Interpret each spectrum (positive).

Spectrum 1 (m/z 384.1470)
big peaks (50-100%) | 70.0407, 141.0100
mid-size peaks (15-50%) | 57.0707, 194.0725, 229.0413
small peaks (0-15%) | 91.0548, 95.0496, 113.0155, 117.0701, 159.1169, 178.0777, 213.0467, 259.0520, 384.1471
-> Fragments with one fitting formula: 117.0701 C9H9+, 95.0496 C6H7O+. Formula: undetermined. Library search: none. CE 27.5.

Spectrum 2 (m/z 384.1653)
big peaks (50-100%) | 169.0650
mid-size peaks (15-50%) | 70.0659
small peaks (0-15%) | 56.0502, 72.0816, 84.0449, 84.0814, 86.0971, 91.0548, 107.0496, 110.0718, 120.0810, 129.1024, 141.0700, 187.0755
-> Ion formula probably C18H26NO8+. Confidence 0.79. CE 27.5.
Peaks: m/z 187.0755 C12H11O2+; m/z 169.0650 C12H9O+; m/z 141.0700 C11H9+; m/z 107.0496 C7H7O+; m/z 91.0548 C7H7+

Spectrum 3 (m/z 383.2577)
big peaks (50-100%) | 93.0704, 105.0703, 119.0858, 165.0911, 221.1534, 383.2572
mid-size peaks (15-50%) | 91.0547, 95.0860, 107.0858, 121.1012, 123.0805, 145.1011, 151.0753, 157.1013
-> C25H35O3+; most likely C25H34O3 as [M+H]+. No structure assigned. Class: Prenol lipids. Confidence 0.74. CE 27.5.
Peaks: m/z 383.2572 C25H35O3+ precursor; m/z 221.1534 C14H21O2+; m/z 165.0911 C10H13O2+; m/z 157.1013 C12H13+; m/z 151.0753 C9H11O2+; m/z 145.1011 C11H13+; m/z 123.0805 C8H11O+; m/z 121.1012 C9H13+; m/z 119.0858 C9H11+; m/z 107.0858 C8H11+; m/z 105.0703 C8H9+; m/z 95.0860 C7H11+; m/z 93.0704 C7H9+; m/z 91.0547 C7H7+
Candidates for C25H34O3 [M+H]+, with the chance of each: 5,6-epoxy-3-hydroxy-5,6-dihydro-12'-apo-beta-caroten-12'-al, CC(C=O)=CC=CC=C(C)C=CC=C(C)C=CC12OC1(C)CC(O)CC2(C)C: 0.25; CC(C=O)=CC=CC=C(C)C=CC=C(C)C=C=C1C(C)(C)CC(O)CC1(C)O: 0.04; CC(C=CC=C(C)C=CC1=C(C)C(=O)C(O)CC1(C)C)=CC=CC=C(C)CO (in silico): 0.03; none of these: 0.68

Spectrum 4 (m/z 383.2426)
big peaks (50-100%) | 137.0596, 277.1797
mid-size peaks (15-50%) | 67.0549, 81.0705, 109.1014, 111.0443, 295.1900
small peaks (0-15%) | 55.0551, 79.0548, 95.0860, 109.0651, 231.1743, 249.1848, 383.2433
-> C21H35O6+; most likely C21H34O6 as [M+H]+. No structure assigned. Confidence 0.80. CE 27.5.
Peaks: m/z 383.2433 C21H35O6+ precursor; m/z 277.1797 C17H25O3+; m/z 249.1848 C16H25O2+; m/z 231.1743 C16H23O+; m/z 137.0596 C8H9O2+; m/z 111.0443 C6H7O2+; m/z 109.1014 C8H13+; m/z 109.0651 C7H9O+; m/z 95.0860 C7H11+; m/z 81.0705 C6H9+; m/z 79.0548 C6H7+; m/z 67.0549 C5H7+; m/z 55.0551 C4H7+

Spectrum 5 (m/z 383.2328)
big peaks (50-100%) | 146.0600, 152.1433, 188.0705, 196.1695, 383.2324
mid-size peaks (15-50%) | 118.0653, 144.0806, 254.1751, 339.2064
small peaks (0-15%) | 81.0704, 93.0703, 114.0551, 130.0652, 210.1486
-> C23H31N2O3+; most likely C23H30N2O3 as [M+H]+. No structure assigned. Confidence 0.89. CE 27.5.
Peaks: m/z 383.2324 C23H31N2O3+ precursor; m/z 254.1751 C14H24NO3+; m/z 210.1486 C12H20NO2+; m/z 196.1695 C12H22NO+; m/z 188.0705 C11H10NO2+; m/z 152.1433 C10H18N+; m/z 146.0600 C9H8NO+; m/z 144.0806 C10H10N+; m/z 130.0652 C9H8N+; m/z 118.0653 C8H8N+; m/z 114.0551 C5H8NO2+; m/z 93.0703 C7H9+; m/z 81.0704 C6H9+

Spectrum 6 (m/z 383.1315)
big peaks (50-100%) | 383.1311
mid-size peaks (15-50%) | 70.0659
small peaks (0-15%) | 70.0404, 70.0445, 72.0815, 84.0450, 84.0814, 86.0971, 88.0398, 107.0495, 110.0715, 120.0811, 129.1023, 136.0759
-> Fragments with one fitting formula: 136.0759 C8H10NO+, 129.1023 C6H13N2O+, 120.0811 C8H10N+, 110.0715 C5H8N3+, 107.0495 C7H7O+, 88.0398 C3H6NO2+, 86.0971 C5H12N+, 84.0814 C5H10N+, 84.0450 C4H6NO+, 72.0815 C4H10N+, 70.0404 C2H4N3+. Often a marker: 136.0759 (tyrosine immonium), 120.0811 (phenylalanine immonium), 110.0715 (histidine immonium); isomers are possible. Formula: undetermined. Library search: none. CE 27.5.

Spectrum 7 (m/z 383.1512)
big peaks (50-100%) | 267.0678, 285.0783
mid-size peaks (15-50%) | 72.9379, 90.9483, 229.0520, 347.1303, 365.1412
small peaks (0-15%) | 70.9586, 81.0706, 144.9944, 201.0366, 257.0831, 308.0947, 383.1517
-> Reads as iron adduct ion (FeC18H31O5+). Confidence 0.76. CE 27.5.

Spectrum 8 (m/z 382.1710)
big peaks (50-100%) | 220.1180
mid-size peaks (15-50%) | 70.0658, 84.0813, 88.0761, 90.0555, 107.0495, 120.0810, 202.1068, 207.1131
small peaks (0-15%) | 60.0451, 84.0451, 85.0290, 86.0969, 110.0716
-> Tentatively CC(C)(COC1OC(CO)C(O)C(O)C1O)C(O)C(=O)NCCC(=O)O or a related isomer (C15H27NO10, [M+H]+). Class: Fatty Acyls. Confidence 0.65. CE 27.5.
Peaks: m/z 220.1180 C9H18NO5+; m/z 120.0810 C8H10N+; m/z 107.0495 C7H7O+; m/z 90.0555 C3H8NO2+; m/z 88.0761 C4H10NO+; m/z 86.0969 C5H12N+; m/z 85.0290 C4H5O2+; m/z 84.0813 C5H10N+; m/z 84.0451 C4H6NO+; m/z 70.0658 C4H8N+; m/z 60.0451 C2H6NO+
Candidates for C15H27NO10 [M+H]+, with the chance of each: CC(C)(COC1OC(CO)C(O)C(O)C1O)C(O)C(=O)NCCC(=O)O: 0.10; none of these: 0.90

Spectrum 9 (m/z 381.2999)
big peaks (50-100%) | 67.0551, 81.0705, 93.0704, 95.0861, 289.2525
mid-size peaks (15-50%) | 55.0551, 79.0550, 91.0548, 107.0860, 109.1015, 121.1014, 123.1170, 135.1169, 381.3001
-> C23H41O4+; most likely C23H40O4 as [M+H]+. No structure assigned. Class: Glycerolipids. Confidence 0.97. CE 27.5.
Peaks: m/z 381.3001 C23H41O4+ precursor; m/z 289.2525 C20H33O+ loss of C3H8O3; m/z 135.1169 C10H15+; m/z 123.1170 C9H15+; m/z 121.1014 C9H13+; m/z 109.1015 C8H13+; m/z 107.0860 C8H11+; m/z 95.0861 C7H11+; m/z 93.0704 C7H9+; m/z 91.0548 C7H7+; m/z 81.0705 C6H9+; m/z 79.0550 C6H7+; m/z 67.0551 C5H7+; m/z 55.0551 C4H7+

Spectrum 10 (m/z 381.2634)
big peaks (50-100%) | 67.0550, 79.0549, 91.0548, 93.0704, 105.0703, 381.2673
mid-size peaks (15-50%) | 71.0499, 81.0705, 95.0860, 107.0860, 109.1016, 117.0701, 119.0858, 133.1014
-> Fragments with one fitting formula: 133.1014 C10H13+, 119.0858 C9H11+, 117.0701 C9H9+, 109.1016 C8H13+, 107.0860 C8H11+, 105.0703 C8H9+, 95.0860 C7H11+, 93.0704 C7H9+, 91.0548 C7H7+, 81.0705 C6H9+, 79.0549 C6H7+. Often a marker: 91.0548 (benzyl or tropylium); isomers are possible. Formula: undetermined. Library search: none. CE 27.5.

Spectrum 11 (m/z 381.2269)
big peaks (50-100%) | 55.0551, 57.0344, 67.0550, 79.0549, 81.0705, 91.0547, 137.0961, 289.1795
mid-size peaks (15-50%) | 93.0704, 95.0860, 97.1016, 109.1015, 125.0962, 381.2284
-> Ion formula probably C21H33O6+. Confidence 0.53. CE 27.5.
Peaks: m/z 381.2284 C21H33O6+ precursor; m/z 137.0961 C9H13O+; m/z 125.0962 C8H13O+; m/z 109.1015 C8H13+; m/z 97.1016 C7H13+; m/z 95.0860 C7H11+; m/z 93.0704 C7H9+; m/z 91.0547 C7H7+; m/z 81.0705 C6H9+; m/z 79.0549 C6H7+; m/z 67.0550 C5H7+; m/z 57.0344 C3H5O+; m/z 55.0551 C4H7+

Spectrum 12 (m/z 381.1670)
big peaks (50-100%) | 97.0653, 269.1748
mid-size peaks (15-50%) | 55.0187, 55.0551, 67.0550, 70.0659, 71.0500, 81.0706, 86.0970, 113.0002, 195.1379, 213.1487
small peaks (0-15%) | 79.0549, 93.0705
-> Fragments with one fitting formula: 97.0653 C6H9O+, 93.0705 C7H9+, 86.0970 C5H12N+, 81.0706 C6H9+, 79.0549 C6H7+. Often a marker: 86.0970 (leucine or isoleucine immonium); isomers are possible. Formula: undetermined. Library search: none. CE 27.5.

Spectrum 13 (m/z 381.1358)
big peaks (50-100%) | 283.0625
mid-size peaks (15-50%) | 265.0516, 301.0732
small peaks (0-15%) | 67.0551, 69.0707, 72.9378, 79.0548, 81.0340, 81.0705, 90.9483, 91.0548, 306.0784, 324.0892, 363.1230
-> Fragments with one fitting formula: 91.0548 C7H7+, 81.0705 C6H9+, 81.0340 C5H5O+, 79.0548 C6H7+. Formula: undetermined. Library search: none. CE 27.5.

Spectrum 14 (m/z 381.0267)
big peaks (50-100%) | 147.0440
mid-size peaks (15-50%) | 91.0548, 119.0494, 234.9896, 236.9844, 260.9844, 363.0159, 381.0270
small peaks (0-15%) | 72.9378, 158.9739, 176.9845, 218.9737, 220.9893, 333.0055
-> Likely metal adduct ion. Confidence 0.57. CE 27.5.

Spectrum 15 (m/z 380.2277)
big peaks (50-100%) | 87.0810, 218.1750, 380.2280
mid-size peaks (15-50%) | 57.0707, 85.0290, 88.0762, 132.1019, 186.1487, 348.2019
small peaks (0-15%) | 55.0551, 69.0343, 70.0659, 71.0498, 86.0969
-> Ion formula probably C17H34NO8+. Confidence 0.69. CE 27.5.
Peaks: m/z 380.2280 C17H34NO8+ precursor; m/z 348.2019 C16H30NO7+ loss of CH4O; m/z 218.1750 C11H24NO3+; m/z 186.1487 C10H20NO2+; m/z 132.1019 C6H14NO2+; m/z 88.0762 C4H10NO+; m/z 87.0810 C5H11O+; m/z 86.0969 C5H12N+; m/z 85.0290 C4H5O2+; m/z 71.0498 C4H7O+; m/z 70.0659 C4H8N+; m/z 69.0343 C4H5O+; m/z 57.0707 C4H9+; m/z 55.0551 C4H7+

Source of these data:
Source given for the study: Cucurbita moschata
Mass spectrometer: Q Exactive
Data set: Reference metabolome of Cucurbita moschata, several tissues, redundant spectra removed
